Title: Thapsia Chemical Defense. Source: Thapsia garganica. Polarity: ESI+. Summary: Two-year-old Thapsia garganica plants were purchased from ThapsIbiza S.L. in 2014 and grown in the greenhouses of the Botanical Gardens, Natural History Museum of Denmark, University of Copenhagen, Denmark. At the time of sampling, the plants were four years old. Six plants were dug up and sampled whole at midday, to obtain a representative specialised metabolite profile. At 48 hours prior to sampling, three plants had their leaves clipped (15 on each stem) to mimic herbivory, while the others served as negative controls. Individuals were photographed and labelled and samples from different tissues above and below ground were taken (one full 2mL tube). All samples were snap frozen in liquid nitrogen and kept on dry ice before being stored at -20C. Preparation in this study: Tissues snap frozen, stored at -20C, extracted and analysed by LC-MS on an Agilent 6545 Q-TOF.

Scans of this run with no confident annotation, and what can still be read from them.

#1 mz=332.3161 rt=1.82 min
strong (>30%): 122.080 [C4H12NO3+] 284.294 [C18H38NO+ (loss of CH4O2)] 332.316 [C19H42NO3+ precursor]
medium (5-30%): 56.050 [C3H6N+] 57.069 [C4H9+] 71.085 [C5H11+] 74.060 [C3H8NO+] 85.101 [C6H13+] 86.060 [C4H8NO+] 88.075 [C4H10NO+] 118.085 [C5H12NO2+] 180.100 182.118 314.301
Best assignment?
Ion formula probably C19H42NO3+.

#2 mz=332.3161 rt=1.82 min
strong (>30%): 56.049 [C3H6N+] 57.069 [C4H9+] 88.075 [C4H10NO+]
medium (5-30%): 41.038 [C3H5+] 43.053 [C3H7+] 45.033 [C2H5O+] 55.017 [C3H3O+] 60.044 [C2H6NO+] 70.064 [C4H8N+] 70.980 86.058 105.069 [C8H9+] 118.086 [C5H12NO2+] 284.294 [C18H38NO+ (loss of CH4O2)]
Identity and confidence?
C19H42NO3+; most likely C19H41NO3 as [M+H]+. No structure assigned.
Structure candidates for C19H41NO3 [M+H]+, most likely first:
CCCCCCCCCCCCCCC[N+]([O-])(CCO)CCO (in silico): 0.16
none of these: 0.84

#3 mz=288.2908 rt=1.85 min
strong (>30%): 241.097 288.290 [C17H38NO2+ precursor]
medium (5-30%): 43.053 [C3H7+] 44.049 [C2H6N+] 57.070 [C4H9+] 70.065 [C4H8N+] 71.085 [C5H11+] 88.075 [C4H10NO+] 106.086 [C4H12NO2+ (loss of C13H26)] 242.105
weak (<5%): 56.965 58.064 [C3H8N+] 227.078 270.279 [C17H36NO+ (loss of H2O)]
What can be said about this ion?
Ion formula probably C17H38NO2+.
Structure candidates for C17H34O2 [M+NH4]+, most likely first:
Methyl hexadecanoate, CCCCCCCCCCCCCCCC(=O)OC: 0.26
FA 17:0, CCCCCCCCCCCCCCCCC(=O)O: 0.04
none of these: 0.70

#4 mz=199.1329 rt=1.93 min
strong (>30%): 41.038 [C3H5+ (loss of C8H14O3)] 43.017 [C2H3O+ (loss of C9H16O2)] 55.054 [C4H7+ (loss of C7H12O3)] 91.054 [C7H7+ (loss of C4H12O3)] 127.054 128.058
medium (5-30%): 55.086 72.987 82.979 83.047 126.066 141.067
weak (<5%): 91.105
Best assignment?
C11H19O3+; most likely C11H18O3 as [M+H]+. No structure assigned.

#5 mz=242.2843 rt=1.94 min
strong (>30%): 41.038 [C3H5+] 43.054 [C3H7+ (loss of C13H29N)] 57.069 [C4H9+ (loss of C12H27N)]
medium (5-30%): 56.964 86.026 93.065 155.018 161.065 182.077
weak (<5%): 86.038 129.068 132.100 212.015
What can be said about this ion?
Ion formula C16H36N+; adduct and structure open. This scan alone may not settle the call.

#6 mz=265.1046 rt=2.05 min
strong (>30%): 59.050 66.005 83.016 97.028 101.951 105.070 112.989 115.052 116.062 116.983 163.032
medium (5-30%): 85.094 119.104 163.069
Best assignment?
Ion formula probably C12H18NaO5+. This scan alone may not settle the call. Some main peaks are unassigned, so the spectrum may be mixed.

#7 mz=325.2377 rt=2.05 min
strong (>30%): 149.132 [C11H17+ (loss of C8H16O4)] 209.079 215.179 [C16H23+ (loss of C3H10O4)] 233.189 [C16H25O+ (loss of C3H8O3)] 325.237 [C19H33O4+ precursor]
medium (5-30%): 107.085 [C8H11+] 121.101 [C9H13+] 133.100 [C10H13+ (loss of C9H20O4)] 135.116 [C10H15+ (loss of C9H18O4)] 147.116 [C11H15+ (loss of C8H18O4)] 159.116 [C12H15+ (loss of C7H18O4)] 161.132 [C12H17+ (loss of C7H16O4)] 205.195 [C15H25+ (loss of C4H8O4)] 307.226 [C19H31O3+ (loss of H2O)]
Which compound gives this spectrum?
Likely the lipid MG 16:3 (C19H32O4, [M+H]+).

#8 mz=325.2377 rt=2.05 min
strong (>30%): 67.053 [C5H7+] 79.053 [C6H7+] 81.070 [C6H9+] 93.070 [C7H9+] 95.085 [C7H11+] 107.086 [C8H11+] 109.101 [C8H13+] 119.086 [C9H11+] 121.101 [C9H13+] 133.100 [C10H13+ (loss of C9H20O4)] 145.101 [C11H13+ (loss of C8H20O4)] 173.134 [C13H17+ (loss of C6H16O4)] 215.179 [C16H23+ (loss of C3H10O4)] 233.189 [C16H25O+ (loss of C3H8O3)]
Which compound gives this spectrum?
Likely the lipid MG 16:3 (C19H32O4, [M+H]+).

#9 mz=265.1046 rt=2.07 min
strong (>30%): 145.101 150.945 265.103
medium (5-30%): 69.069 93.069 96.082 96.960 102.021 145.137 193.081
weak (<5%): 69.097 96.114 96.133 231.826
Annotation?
Ion formula probably C12H18NaO5+. This scan alone may not settle the call.

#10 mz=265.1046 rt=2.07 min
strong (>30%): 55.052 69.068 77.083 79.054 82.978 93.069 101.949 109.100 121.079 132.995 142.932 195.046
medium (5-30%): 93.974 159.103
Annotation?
Ion formula probably C12H18NaO5+. This scan alone may not settle the call. Some main peaks are unassigned, so the spectrum may be mixed.

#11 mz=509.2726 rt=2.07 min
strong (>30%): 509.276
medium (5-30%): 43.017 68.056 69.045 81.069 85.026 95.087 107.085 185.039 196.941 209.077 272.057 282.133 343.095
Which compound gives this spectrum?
Fragments with one fitting formula: 69.045 C3H5N2+, 43.017 C2H3O+.

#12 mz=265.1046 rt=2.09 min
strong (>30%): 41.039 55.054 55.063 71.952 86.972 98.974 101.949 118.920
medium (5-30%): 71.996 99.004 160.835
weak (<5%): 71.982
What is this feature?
Ion formula probably C12H18NaO5+. This scan alone may not settle the call. Some main peaks are unassigned, so the spectrum may be mixed.

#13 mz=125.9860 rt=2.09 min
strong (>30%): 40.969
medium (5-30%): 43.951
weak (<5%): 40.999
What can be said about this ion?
Reads as inorganic or metal-containing ion. This scan alone may not settle the call.

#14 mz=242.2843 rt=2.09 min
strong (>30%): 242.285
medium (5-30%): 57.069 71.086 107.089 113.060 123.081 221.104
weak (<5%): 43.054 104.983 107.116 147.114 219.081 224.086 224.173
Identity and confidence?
Ion formula C16H36N+; adduct and structure open.

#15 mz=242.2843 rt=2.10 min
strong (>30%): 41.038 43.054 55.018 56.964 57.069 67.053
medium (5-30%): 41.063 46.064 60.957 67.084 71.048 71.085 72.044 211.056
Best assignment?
Ion formula C16H36N+; adduct and structure open. This scan alone may not settle the call.
